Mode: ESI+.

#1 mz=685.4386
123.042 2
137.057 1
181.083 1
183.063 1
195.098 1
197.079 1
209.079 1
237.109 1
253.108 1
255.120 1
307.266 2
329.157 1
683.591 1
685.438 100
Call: Composition C42H63NaO4P+; not identified further. Another ion of the same compound would help confirm this. tR 11.1 min.

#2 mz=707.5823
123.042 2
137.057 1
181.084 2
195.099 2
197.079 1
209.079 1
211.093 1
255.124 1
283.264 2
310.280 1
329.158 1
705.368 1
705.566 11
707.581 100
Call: Ranked ion formulas (unconfirmed): C38H79N2O9+ (score 0.24, explains 83%). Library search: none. tR 11.4 min.

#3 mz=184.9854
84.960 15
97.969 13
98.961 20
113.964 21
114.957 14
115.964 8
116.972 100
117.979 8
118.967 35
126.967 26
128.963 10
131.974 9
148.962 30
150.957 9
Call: Likely inorganic or metal-containing ion. tR 12.2 min.

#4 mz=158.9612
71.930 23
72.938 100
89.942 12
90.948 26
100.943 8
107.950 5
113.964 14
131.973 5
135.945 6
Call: Likely inorganic or metal-containing ion. tR 12.4 min.

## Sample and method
Organism or sample type: Homo sapiens
Acquired on: maXis
Clinical group: preterm infant
Method: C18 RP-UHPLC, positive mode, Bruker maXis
Material: infant stool
Study: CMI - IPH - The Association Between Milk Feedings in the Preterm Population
